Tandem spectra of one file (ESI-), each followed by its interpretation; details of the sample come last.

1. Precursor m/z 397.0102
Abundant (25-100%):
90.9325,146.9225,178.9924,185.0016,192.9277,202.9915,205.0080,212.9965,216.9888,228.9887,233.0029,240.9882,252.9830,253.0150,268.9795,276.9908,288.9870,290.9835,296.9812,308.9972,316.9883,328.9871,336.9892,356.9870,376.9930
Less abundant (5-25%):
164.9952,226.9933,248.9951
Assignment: Reads as metal adduct ion. The spectrum may be mixed. It comes off at 371 s. Collision energy 40.

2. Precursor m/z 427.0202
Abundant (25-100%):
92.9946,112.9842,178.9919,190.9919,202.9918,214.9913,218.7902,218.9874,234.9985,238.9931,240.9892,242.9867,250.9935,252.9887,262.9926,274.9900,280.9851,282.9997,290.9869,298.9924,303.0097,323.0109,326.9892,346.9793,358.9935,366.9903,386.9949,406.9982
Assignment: Candidate ion formulas, none certain: C18H16ClO8S-, score 0.10. The spectrum may be mixed. It comes off at 372 s. Collision energy 40.

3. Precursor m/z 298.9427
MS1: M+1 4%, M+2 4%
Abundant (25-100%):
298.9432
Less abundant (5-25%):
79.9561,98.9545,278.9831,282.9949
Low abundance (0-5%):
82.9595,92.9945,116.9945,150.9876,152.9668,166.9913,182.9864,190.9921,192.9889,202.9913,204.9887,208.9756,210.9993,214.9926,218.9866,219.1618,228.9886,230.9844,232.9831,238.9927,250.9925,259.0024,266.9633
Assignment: Reads as inorganic or metal-containing ion. This scan alone may not settle the call. It comes off at 372 s. Collision energy 40.

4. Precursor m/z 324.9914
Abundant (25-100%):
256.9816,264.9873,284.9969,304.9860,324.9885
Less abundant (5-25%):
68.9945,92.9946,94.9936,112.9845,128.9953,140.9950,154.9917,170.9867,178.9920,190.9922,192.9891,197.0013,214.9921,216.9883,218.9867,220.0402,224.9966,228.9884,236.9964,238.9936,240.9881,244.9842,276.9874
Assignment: Reads as metal adduct ion. The spectrum may be mixed. It comes off at 373 s. Collision energy 40.

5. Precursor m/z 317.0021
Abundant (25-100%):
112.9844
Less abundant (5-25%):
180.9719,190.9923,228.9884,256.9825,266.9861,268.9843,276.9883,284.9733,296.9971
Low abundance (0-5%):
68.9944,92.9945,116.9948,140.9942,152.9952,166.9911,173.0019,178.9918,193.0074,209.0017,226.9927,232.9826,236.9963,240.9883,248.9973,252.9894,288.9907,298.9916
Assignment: No annotation. The spectrum may be mixed. It comes off at 373 s. Collision energy 40.

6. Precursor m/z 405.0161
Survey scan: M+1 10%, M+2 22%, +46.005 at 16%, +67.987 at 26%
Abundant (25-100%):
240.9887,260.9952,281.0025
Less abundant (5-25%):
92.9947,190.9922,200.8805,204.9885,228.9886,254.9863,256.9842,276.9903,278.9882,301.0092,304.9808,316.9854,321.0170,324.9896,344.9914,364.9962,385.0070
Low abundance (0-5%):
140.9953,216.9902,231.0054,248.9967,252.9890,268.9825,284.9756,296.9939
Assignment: Neutral losses: HF to 385.0070, C2H4O2 to 344.9914. It comes off at 373 s. Collision energy 40.

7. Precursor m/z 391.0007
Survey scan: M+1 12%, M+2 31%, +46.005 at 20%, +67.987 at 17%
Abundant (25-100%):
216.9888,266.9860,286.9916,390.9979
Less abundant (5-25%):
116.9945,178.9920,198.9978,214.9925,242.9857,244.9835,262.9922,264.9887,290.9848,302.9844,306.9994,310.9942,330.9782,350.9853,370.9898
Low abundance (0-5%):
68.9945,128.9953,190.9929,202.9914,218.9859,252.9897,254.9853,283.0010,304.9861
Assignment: Neutral losses: HF to 370.9898, C2H4O2 to 330.9782. It comes off at 373 s. Collision energy 40.

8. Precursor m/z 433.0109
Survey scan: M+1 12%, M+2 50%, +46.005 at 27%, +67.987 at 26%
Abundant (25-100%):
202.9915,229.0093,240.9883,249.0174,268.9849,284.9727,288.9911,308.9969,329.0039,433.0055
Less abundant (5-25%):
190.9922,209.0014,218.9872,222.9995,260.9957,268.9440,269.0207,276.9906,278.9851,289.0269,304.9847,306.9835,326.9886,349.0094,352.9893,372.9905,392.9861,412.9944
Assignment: Reads as metal adduct ion. It comes off at 373 s. Collision energy 40.

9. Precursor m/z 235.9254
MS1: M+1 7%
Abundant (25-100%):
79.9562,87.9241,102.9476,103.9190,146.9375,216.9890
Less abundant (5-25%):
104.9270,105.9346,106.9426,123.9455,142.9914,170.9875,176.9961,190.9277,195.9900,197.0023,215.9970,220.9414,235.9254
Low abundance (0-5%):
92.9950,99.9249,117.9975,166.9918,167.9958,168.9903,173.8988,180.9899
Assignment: Reads as inorganic or metal-containing ion. It comes off at 373 s. Collision energy 40.

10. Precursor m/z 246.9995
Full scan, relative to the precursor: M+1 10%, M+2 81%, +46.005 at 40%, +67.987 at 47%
Abundant (25-100%):
130.9914,178.9917,198.9986,206.9868,226.9930 [C8HF6O-],247.0000 [C8H2F7O- precursor]
Less abundant (5-25%):
78.9578,116.9272,128.9944,140.9945 [C4HF4O-],176.9954 [C7HF4O-],180.9883 [C4F7-],207.0064
Low abundance (0-5%):
68.9946 [CF3-],108.9899,110.9746,116.9946,118.9918,132.9894 [C5F3O-],150.9531,156.9901,159.0053,161.0011,178.9479,186.9999,197.0015 [C7H2F5O-],200.8807,218.9866
Assignment: Ion C8H2F7O-, likely [M-H]- of C8H3F7O; structure open. It comes off at 373 s. Collision energy 40.
Candidates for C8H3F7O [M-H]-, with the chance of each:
4-fluoro-3,5-bis(trifluoromethyl)phenol, Oc1cc(C(F)(F)F)c(F)c(C(F)(F)F)c1: 0.10
2-fluoro-3,5-bis(trifluoromethyl)phenol, Oc1cc(C(F)(F)F)cc(C(F)(F)F)c1F: 0.08
3-fluoro-4,5-bis(trifluoromethyl)phenol, Oc1cc(F)c(C(F)(F)F)c(C(F)(F)F)c1: 0.07
2-fluoro-3,4-bis(trifluoromethyl)phenol, Oc1ccc(C(F)(F)F)c(C(F)(F)F)c1F: 0.04
3-fluoro-2,5-bis(trifluoromethyl)phenol, Oc1cc(C(F)(F)F)cc(F)c1C(F)(F)F: 0.04
other: 0.67

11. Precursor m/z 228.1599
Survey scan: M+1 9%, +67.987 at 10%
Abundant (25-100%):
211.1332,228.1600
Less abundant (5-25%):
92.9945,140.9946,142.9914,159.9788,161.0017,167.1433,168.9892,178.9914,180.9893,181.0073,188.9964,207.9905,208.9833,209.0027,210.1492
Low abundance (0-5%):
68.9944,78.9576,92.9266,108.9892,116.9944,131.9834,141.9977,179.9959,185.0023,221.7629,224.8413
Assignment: Best ion formula, uncertain: C12H22NO3-. It comes off at 373 s. Collision energy 40.

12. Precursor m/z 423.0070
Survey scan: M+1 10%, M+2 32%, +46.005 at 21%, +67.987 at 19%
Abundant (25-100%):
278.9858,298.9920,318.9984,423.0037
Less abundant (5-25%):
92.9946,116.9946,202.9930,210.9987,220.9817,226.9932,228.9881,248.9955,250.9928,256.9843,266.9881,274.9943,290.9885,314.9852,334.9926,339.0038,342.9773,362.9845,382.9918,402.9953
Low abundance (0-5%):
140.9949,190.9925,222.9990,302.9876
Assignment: Neutral losses: HF to 402.9953, C2H4O2 to 362.9845. It comes off at 374 s. Collision energy 40.

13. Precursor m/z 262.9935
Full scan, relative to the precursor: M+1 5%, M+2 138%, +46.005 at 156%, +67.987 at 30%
Abundant (25-100%):
194.9869 [C7F5O-],202.9920,222.9983,242.9837,262.9938 [C11HF6O- precursor]
Less abundant (5-25%):
92.9278,92.9944 [C3F3-],116.9944 [C5F3-],128.9944,156.9893,166.9916,178.9917 [C7F5-],203.0116,214.9923,218.9083,222.9804
Low abundance (0-5%):
79.9560,108.9887,130.9913,132.9893,147.0044,148.9173,154.9912,176.9950,183.0053,186.9977,197.0015,198.9976
Assignment: Best ion formula, uncertain: C11HF6O-. Another ion of the same compound would help confirm this. It comes off at 374 s. Collision energy 40.

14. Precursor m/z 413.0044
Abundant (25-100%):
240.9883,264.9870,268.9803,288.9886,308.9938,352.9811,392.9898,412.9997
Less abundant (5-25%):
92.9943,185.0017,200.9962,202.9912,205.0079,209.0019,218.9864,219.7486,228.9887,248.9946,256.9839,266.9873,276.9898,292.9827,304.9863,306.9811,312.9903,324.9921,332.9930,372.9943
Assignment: Neutral losses: C2H4O2 to 352.9811. Candidate ion formulas, none certain: C20H10ClO8-, score 0.22. The spectrum may be mixed. It comes off at 374 s. Collision energy 40.

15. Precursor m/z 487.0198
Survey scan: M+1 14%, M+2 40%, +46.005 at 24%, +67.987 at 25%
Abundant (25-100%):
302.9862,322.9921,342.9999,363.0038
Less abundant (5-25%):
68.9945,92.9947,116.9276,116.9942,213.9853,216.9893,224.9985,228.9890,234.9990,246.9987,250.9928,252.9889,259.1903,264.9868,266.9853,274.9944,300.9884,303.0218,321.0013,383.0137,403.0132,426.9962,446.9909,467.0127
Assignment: Neutral losses: HF to 467.0127, C2H4O2 to 426.9962. It comes off at 374 s. Collision energy 40.

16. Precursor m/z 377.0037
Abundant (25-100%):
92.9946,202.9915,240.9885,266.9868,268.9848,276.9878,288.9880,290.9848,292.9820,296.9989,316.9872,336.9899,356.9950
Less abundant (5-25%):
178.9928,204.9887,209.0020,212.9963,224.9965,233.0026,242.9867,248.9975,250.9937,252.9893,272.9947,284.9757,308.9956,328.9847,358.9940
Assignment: Reads as metal adduct ion. The spectrum may be mixed. It comes off at 374 s. Collision energy 40.

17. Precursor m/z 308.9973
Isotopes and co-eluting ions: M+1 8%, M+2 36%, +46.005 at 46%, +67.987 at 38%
Abundant (25-100%):
204.9889,224.9950,240.9885,268.9814,288.9874 [C12H2F5O3-],308.9967 [C12H3F6O3- precursor]
Less abundant (5-25%):
92.9944 [C3F3-],104.9526,116.9946 [C5F3-],152.9949,154.9915,173.0013,180.9897,182.9868,192.9887,200.9966,202.9915,209.0016,218.9872,221.0037,228.9872,229.0093,241.0731,242.9855,245.0029,248.9980,260.9981
Low abundance (0-5%):
185.0016
Assignment: Best ion formula, uncertain: C12H3F6O3-. It comes off at 375 s. Collision energy 40.

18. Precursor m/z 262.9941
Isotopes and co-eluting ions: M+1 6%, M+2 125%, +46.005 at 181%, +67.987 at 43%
Abundant (25-100%):
194.9869 [C7F5O-],202.9920,222.9989,242.9838,262.9941 [C11HF6O- precursor]
Less abundant (5-25%):
92.9278,92.9943 [C3F3-],116.9943 [C5F3-],128.9946,156.9894,166.9915,176.9955,178.9918 [C7F5-],214.9923,219.8407,222.9808
Low abundance (0-5%):
99.9248,132.9897,147.0046,148.9180,152.9955,154.9917,164.9958,183.0058,186.9987,195.0058,198.9987,234.9992
Assignment: Best ion formula, uncertain: C11HF6O-. Another ion of the same compound would help confirm this. It comes off at 375 s. Collision energy 40.

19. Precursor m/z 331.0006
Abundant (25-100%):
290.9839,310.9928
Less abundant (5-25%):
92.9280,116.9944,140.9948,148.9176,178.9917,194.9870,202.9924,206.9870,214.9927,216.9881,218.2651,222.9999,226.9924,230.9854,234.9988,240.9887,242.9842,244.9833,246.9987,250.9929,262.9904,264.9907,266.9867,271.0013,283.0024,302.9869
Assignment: Reads as metal adduct ion. The spectrum may be mixed. It comes off at 375 s. Collision energy 40.

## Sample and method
Species: Edwardsiella tarda
MS platform: Agilent 6470A
Sample: material: Bacterial cells; strain: ATCC 15947; time: 5 h; treatment: exogenous L-arginine; medium: M9 minimal medium; sample source: Wild-type
Project: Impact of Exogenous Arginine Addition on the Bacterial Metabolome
